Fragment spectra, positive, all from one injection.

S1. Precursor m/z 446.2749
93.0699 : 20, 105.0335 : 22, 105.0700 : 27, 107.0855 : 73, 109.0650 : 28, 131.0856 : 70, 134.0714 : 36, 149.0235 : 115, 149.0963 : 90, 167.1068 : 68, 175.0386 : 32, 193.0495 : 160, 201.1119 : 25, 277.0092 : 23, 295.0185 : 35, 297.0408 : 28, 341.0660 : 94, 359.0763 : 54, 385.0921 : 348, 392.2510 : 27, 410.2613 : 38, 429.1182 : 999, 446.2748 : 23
Composition C22H40NO8+; not identified further. This scan alone may not settle the call. Some main peaks are unassigned, so the spectrum may be mixed. RT 9.7 min.

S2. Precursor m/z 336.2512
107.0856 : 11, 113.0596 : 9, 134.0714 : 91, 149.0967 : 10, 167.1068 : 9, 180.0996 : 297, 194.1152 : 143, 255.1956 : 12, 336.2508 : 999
Best ion formula, uncertain: C18H35NNaO3+. Confidence 0.58. RT 9.7 min.
Peaks:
180.0996 = C8H15NNaO2+ (C10H20O lost)
194.1152 = C9H17NNaO2+ (C9H18O lost)
336.2508 = precursor

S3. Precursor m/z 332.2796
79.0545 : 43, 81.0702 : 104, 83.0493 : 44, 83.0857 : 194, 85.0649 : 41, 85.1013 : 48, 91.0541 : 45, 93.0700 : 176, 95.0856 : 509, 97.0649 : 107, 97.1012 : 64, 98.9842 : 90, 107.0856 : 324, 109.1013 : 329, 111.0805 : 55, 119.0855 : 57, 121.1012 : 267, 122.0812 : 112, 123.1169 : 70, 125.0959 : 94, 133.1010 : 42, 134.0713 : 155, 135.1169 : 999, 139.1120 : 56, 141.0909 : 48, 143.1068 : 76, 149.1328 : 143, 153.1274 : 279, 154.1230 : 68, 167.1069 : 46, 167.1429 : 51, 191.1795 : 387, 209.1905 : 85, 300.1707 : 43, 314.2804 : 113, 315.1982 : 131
C18H38NO4+; most likely C18H34O4 as [M+NH4]+. No structure assigned. Confidence 0.86. RT 9.7 min.
Peaks:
79.0545 = C6H7+
81.0702 = C6H9+
83.0493 = C5H7O+
83.0857 = C6H11+
85.0649 = C5H9O+
85.1013 = C6H13+
91.0541 = C7H7+
93.0700 = C7H9+
95.0856 = C7H11+
97.0649 = C6H9O+
97.1012 = C7H13+
107.0856 = C8H11+
109.1013 = C8H13+
111.0805 = C7H11O+
119.0855 = C9H11+
121.1012 = C9H13+
123.1169 = C9H15+
125.0959 = C8H13O+
133.1010 = C10H13+ (C8H25NO4 lost)
135.1169 = C10H15+ (C8H23NO4 lost)
139.1120 = C9H15O+ (C9H23NO3 lost)
141.0909 = C8H13O2+ (C10H25NO2 lost)
143.1068 = C8H15O2+ (C10H23NO2 lost)
149.1328 = C11H17+ (C7H21NO4 lost)
153.1274 = C10H17O+ (C8H21NO3 lost)
154.1230 = C9H16NO+ (C9H22O3 lost)
167.1069 = C10H15O2+ (C8H23NO2 lost)
167.1429 = C11H19O+ (C7H19NO3 lost)
Ranked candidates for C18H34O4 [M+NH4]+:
CC(C)CC(C)(C#CC(C)(CC(C)C)OCCO)OCCO (29%)
none of these (71%)

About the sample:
Source given for the study: environmental samples
Acquired on: Q Exactive
Material: reef water dissolved organic matter
Setting: coral reef
Title: Moorea2021 Diel PearlJam Recharge
